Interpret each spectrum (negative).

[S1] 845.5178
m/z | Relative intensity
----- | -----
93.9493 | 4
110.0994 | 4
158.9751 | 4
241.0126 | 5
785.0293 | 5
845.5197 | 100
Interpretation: Ion formula probably C44H78O13P-. A better scan would help confirm this. RT = 12.5 min Collision energy 21.5.

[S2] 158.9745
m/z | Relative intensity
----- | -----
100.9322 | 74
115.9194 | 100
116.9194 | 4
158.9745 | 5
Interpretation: Reads as inorganic or metal-containing ion. Estimated probability 0.80. RT = 12.5 min Collision energy 21.5.

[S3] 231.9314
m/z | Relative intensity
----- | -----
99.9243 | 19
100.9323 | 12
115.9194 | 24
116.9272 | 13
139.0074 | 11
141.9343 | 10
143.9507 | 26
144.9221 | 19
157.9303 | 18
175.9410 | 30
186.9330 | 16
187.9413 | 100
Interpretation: Reads as inorganic or metal-containing ion. Estimated probability 0.80. RT = 12.5 min Collision energy 21.5.

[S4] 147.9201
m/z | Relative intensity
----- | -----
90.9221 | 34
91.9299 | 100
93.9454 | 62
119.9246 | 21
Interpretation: Reads as inorganic or metal-containing ion. Estimated probability 0.80. RT = 12.5 min Collision energy 21.5.

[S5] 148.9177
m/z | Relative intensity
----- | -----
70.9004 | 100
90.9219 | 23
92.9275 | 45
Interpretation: Reads as inorganic or metal-containing ion. A better scan would help confirm this. Estimated probability 0.78. RT = 12.5 min Collision energy 21.5.

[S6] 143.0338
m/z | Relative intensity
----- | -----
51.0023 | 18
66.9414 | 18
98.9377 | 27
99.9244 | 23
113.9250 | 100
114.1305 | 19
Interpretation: Reads as inorganic or metal-containing ion. Estimated probability 0.80. The spectrum may be mixed. RT = 12.5 min Collision energy 21.5.

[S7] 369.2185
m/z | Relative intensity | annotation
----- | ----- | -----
105.8649 | 15 | 
143.0349 | 14 | 
233.1656 | 51 | C14H21N2O-
295.1807 | 100 | C19H23N2O- (loss of C3H6O2)
Interpretation: Ion formula probably C22H29N2O3-. Estimated probability 0.61. RT = 12.5 min Collision energy 21.5.

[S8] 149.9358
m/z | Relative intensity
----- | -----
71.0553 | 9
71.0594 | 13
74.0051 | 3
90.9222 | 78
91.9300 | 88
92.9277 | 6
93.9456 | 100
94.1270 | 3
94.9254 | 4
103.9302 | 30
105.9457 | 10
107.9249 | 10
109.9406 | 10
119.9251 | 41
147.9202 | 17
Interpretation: Reads as inorganic or metal-containing ion. Estimated probability 0.80. RT = 12.5 min Collision energy 21.5.

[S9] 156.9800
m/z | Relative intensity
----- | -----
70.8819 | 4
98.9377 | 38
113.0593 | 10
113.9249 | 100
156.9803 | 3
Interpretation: Reads as inorganic or metal-containing ion. Estimated probability 0.80. RT = 12.5 min Collision energy 21.5.

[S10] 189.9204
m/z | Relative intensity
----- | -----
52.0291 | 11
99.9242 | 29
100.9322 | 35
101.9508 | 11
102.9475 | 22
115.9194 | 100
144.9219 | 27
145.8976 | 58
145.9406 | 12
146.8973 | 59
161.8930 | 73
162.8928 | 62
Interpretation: Reads as inorganic or metal-containing ion. Estimated probability 0.80. RT = 12.5 min Collision energy 21.5.

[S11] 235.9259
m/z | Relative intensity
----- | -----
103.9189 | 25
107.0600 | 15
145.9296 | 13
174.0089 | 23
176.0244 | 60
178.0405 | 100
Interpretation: Reads as inorganic or metal-containing ion. A better scan would help confirm this. Estimated probability 0.78. RT = 12.5 min Collision energy 21.5.

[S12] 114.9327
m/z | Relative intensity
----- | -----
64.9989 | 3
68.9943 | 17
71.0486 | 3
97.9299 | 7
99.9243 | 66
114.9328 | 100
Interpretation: Reads as inorganic or metal-containing ion. A better scan would help confirm this. Estimated probability 0.78. RT = 12.5 min Collision energy 21.5.

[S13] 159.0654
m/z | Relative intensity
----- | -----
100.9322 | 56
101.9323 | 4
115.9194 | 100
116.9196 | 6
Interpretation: Reads as inorganic or metal-containing ion. Estimated probability 0.80. The spectrum may be mixed. RT = 12.5 min Collision energy 21.5.

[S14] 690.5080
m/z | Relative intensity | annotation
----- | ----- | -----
255.2329 | 29 | C16H31O2-
354.1511 | 3 | 
434.2681 | 4 | C21H41NO6P-
528.1804 | 4 | 
690.5089 | 100 | precursor
Interpretation: Tentatively CCCCCCCCCCCCCCCC(=O)OC(COC(=O)CCCCCCCCCCCCCC)COP(=O)(O)OCCCN or a related isomer (C37H74NO8P, [M-H]-). Estimated probability 0.51. RT = 12.5 min Collision energy 21.5.

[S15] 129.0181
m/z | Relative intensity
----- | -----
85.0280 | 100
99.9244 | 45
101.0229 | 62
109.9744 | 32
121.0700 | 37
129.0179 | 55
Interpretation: Reads as inorganic or metal-containing ion. A better scan would help confirm this. Estimated probability 0.78. The spectrum may be mixed. RT = 12.5 min Collision energy 21.5.

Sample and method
Organism or sample type: Solanum lycopersicum
Acquired on: Thermo Q Exactive Plus Orbitrap
Preparation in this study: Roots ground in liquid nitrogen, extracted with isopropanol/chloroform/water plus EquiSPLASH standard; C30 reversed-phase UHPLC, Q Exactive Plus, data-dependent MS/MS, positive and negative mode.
Treatment: hypoxia (48 h waterlogging)
Method: C30 reversed phase, negative mode
Strain: Moneymaker
Extract: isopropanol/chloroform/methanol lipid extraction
Material: roots
Title: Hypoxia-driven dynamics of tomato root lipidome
